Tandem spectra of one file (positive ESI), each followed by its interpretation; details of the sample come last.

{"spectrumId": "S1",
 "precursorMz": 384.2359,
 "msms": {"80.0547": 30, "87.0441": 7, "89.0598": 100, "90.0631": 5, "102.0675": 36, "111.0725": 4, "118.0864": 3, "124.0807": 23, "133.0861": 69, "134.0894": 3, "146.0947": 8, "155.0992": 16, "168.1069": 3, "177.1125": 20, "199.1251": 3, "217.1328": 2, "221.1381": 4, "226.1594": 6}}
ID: Low-mass fragments fit 89.0598 C4H9O2+, 87.0441 C4H7O2+. Often a marker: 89.0598 (polyethylene glycol unit); isomers are possible. No confident formula. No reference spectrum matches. RT = 9.4 min

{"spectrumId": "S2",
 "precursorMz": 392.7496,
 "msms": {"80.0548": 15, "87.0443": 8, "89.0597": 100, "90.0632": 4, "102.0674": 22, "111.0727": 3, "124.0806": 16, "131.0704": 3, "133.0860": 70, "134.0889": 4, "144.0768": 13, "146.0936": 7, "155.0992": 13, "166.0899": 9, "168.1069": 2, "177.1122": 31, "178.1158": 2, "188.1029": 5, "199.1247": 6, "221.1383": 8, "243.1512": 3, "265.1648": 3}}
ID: Low-mass fragments fit 89.0597 C4H9O2+, 87.0443 C4H7O2+. Often a marker: 89.0597 (polyethylene glycol unit); isomers are possible. No confident formula. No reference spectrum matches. RT = 9.5 min

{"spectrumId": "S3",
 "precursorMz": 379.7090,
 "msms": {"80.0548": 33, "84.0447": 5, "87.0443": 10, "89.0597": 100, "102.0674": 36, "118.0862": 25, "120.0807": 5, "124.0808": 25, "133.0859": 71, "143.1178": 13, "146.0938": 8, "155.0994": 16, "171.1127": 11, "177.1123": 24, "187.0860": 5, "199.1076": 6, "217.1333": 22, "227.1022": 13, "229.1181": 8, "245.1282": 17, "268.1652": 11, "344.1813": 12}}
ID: Low-mass fragments fit 118.0862 C5H12NO2+, 89.0597 C4H9O2+, 87.0443 C4H7O2+. Often a marker: 89.0597 (polyethylene glycol unit); isomers are possible. No confident formula. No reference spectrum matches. RT = 9.5 min

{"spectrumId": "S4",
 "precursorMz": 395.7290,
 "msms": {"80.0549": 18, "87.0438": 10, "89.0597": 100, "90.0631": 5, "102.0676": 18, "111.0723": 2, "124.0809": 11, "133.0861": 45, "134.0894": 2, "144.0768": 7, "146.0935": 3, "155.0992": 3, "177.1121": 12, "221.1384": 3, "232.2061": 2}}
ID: Low-mass fragments fit 89.0597 C4H9O2+, 87.0438 C4H7O2+. Often a marker: 89.0597 (polyethylene glycol unit); isomers are possible. No confident formula. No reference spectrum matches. RT = 9.5 min

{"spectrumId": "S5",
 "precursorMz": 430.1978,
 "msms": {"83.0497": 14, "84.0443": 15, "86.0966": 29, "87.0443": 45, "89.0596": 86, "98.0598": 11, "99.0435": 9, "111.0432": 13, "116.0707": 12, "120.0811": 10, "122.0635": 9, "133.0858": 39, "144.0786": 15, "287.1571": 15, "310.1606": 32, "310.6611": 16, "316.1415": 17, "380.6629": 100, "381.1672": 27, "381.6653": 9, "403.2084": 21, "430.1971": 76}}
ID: Low-mass fragments fit 120.0811 C8H10N+, 116.0707 C5H10NO2+, 89.0596 C4H9O2+, 87.0443 C4H7O2+, 86.0966 C5H12N+. Often a marker: 89.0596 (polyethylene glycol unit), 86.0966 (leucine or isoleucine immonium); isomers are possible. No confident formula. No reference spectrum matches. RT = 9.5 min

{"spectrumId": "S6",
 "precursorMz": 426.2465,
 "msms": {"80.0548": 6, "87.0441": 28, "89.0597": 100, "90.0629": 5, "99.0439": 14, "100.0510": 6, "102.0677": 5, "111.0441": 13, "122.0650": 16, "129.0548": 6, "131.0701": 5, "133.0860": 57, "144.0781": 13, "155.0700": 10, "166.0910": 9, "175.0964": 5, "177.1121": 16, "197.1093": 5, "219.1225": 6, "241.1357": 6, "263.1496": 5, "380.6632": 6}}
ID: Low-mass fragments fit 89.0597 C4H9O2+, 87.0441 C4H7O2+. Often a marker: 89.0597 (polyethylene glycol unit); isomers are possible. No confident formula. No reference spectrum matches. RT = 9.5 min

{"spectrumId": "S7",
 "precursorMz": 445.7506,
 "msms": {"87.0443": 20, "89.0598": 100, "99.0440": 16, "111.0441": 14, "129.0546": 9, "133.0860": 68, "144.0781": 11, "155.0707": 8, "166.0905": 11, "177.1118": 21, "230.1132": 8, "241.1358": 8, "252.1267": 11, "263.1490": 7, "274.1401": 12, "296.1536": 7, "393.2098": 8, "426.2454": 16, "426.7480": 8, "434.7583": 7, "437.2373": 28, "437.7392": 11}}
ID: Low-mass fragments fit 89.0598 C4H9O2+, 87.0443 C4H7O2+. Often a marker: 89.0598 (polyethylene glycol unit); isomers are possible. No confident formula. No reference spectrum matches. RT = 9.6 min

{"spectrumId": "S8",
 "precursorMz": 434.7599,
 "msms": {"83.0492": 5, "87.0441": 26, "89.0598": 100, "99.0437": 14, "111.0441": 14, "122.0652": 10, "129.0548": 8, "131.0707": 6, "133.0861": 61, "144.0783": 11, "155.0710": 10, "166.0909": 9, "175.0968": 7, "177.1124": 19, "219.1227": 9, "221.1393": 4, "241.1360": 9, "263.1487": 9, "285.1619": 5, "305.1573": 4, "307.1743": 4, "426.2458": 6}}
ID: Low-mass fragments fit 89.0598 C4H9O2+, 87.0441 C4H7O2+. Often a marker: 89.0598 (polyethylene glycol unit); isomers are possible. No confident formula. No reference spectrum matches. RT = 9.6 min

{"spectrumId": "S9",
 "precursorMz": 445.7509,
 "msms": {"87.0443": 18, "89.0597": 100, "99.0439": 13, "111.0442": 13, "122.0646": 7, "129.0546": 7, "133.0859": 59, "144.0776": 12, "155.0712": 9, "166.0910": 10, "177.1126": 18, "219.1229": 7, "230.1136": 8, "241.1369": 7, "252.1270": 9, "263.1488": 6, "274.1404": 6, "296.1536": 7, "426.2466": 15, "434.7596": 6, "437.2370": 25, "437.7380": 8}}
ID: Low-mass fragments fit 89.0597 C4H9O2+, 87.0443 C4H7O2+. Often a marker: 89.0597 (polyethylene glycol unit); isomers are possible. No confident formula. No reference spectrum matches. RT = 9.6 min

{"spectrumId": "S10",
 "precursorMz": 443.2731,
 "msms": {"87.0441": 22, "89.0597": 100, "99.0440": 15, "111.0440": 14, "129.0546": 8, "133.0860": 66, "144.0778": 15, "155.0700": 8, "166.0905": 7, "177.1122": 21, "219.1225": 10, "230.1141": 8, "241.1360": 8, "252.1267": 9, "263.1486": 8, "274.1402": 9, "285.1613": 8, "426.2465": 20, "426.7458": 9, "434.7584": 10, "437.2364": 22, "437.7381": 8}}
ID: Mass differences fit NH3 to 426.2465. Ranked ion formulas (unconfirmed): C22H39N2O7+ (76% of fragment height). If C22H39N2O7+: main product ions: 426.2465 C22H36NO7+, 263.1486 C12H23O6+, 219.1225 C10H19O5+, 155.0700 C8H11O3+, 129.0546 C6H9O3+, 111.0440 C6H7O2+, 99.0440 C5H7O2+, 89.0597 C4H9O2+, 87.0441 C4H7O2+. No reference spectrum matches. RT = 9.7 min

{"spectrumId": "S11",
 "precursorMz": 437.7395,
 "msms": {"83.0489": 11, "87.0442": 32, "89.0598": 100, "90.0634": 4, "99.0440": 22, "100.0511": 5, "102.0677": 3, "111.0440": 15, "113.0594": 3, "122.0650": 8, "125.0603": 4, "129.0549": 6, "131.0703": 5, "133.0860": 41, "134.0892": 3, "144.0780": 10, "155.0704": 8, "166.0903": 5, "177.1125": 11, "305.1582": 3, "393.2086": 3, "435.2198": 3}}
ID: Low-mass fragments fit 89.0598 C4H9O2+, 87.0442 C4H7O2+. Often a marker: 89.0598 (polyethylene glycol unit); isomers are possible. No confident formula. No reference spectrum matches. RT = 9.7 min

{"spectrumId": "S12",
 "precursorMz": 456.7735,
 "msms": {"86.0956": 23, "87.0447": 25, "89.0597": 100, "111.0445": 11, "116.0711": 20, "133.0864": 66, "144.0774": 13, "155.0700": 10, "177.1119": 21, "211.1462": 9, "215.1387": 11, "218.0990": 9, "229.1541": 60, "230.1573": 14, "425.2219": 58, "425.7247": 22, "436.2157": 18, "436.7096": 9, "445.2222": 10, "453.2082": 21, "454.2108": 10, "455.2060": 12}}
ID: Low-mass fragments fit 116.0711 C5H10NO2+, 89.0597 C4H9O2+, 87.0447 C4H7O2+, 86.0956 C5H12N+. Often a marker: 89.0597 (polyethylene glycol unit), 86.0956 (leucine or isoleucine immonium); isomers are possible. No confident formula. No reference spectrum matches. RT = 9.7 min

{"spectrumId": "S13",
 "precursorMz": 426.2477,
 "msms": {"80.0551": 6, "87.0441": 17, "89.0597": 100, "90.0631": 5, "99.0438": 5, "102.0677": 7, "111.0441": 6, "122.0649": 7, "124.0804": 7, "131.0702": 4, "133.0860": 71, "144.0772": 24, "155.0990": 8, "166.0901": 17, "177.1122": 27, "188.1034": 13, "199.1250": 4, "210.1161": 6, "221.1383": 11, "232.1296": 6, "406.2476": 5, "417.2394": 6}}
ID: Low-mass fragments fit 89.0597 C4H9O2+, 87.0441 C4H7O2+. Often a marker: 89.0597 (polyethylene glycol unit); isomers are possible. No confident formula. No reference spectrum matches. RT = 9.7 min

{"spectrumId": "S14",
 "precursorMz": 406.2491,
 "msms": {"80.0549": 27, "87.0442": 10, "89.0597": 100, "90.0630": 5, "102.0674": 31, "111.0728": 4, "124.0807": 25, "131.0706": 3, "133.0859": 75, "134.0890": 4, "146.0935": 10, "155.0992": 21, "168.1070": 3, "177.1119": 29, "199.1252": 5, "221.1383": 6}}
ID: Low-mass fragments fit 89.0597 C4H9O2+, 87.0442 C4H7O2+. Often a marker: 89.0597 (polyethylene glycol unit); isomers are possible. No confident formula. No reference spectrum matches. RT = 9.7 min

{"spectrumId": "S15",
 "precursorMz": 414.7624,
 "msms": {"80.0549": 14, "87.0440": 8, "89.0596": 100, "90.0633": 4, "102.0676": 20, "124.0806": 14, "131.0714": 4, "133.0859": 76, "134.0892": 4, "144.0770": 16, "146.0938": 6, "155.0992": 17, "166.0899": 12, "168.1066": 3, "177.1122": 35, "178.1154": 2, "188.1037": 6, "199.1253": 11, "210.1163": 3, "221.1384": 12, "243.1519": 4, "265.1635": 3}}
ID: Low-mass fragments fit 89.0596 C4H9O2+, 87.0440 C4H7O2+. Often a marker: 89.0596 (polyethylene glycol unit); isomers are possible. No confident formula. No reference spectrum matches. RT = 9.7 min

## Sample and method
Source: Xenorhabdus eapokensis
Instrument: impact
Preparation in this study: Culture with XAD-16 resin extracted with n-butanol, dried, taken up in methanol, 1:10 dilution; UltiMate 3000 UPLC with Impact II qTOF, positive ESI, MeCN/0.1% formic acid gradient, MS/MS.
Material: bacterial culture extract
Method: UPLC-ESI-qTOF Impact II, positive mode
Extract: n-butanol extract of XAD-16 resin
Study: Xenorhabdus eapokensis
Keywords: Xenorhabdus, extract screen
